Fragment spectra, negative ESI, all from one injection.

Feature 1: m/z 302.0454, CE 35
over 70%	57.975 [CNS-]
Interpretation: Ion formula probably C10H12N3O6S-. A better scan would help confirm this. Confidence 0.69. Observed at 2.7 min.

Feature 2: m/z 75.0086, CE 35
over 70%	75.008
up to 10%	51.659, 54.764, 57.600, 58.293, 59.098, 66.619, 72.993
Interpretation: The ion is C2H3O3-. A better scan would help confirm this. Observed at 2.7 min.

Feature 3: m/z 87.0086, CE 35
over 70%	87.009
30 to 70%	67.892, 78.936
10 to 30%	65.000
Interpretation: Ion formula probably C3H3O3-. Another ion of the same compound would help confirm this. Observed at 2.7 min.

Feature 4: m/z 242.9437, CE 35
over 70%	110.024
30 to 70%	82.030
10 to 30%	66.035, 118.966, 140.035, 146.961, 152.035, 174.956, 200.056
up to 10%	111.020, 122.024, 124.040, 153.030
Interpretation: Not annotated. The spectrum may be mixed. Observed at 2.7 min.

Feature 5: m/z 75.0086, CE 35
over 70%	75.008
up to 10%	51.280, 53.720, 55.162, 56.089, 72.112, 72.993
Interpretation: The ion is C2H3O3-. A better scan would help confirm this. Observed at 2.7 min.

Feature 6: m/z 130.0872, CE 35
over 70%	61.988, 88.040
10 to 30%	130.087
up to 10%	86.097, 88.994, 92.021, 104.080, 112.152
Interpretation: Ion formula probably C6H12NO2-. A better scan would help confirm this. Some main peaks are unassigned, so the spectrum may be mixed. The spectrum may be mixed. Observed at 2.8 min.

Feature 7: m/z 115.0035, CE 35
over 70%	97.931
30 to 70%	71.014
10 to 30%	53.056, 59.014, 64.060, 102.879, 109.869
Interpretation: [M-H]- of C4H4O4, probably Fumaric acid, O=C(O)C=CC(=O)O. Some main peaks are unassigned, so the spectrum may be mixed. Observed at 2.8 min.

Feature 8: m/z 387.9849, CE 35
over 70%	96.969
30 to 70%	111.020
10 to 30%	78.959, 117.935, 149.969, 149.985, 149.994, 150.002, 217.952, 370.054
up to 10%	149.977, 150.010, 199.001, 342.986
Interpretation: Reads as inorganic or metal-containing ion. Confidence 0.80. Observed at 2.8 min.

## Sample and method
Organism: Homo sapiens
Instrument: Thermo Fusion Tribrid Orbitrap
Material: colon biopsy
Clinical group: ulcerative colitis
Treatment: after FMT-AID
Sample: factor: Post-FMT; chromatography: Reversed phase; ACQUITY UPLC CSH C18 (100 x 1 mm, 1.7 um); sample source: Biopsy
Data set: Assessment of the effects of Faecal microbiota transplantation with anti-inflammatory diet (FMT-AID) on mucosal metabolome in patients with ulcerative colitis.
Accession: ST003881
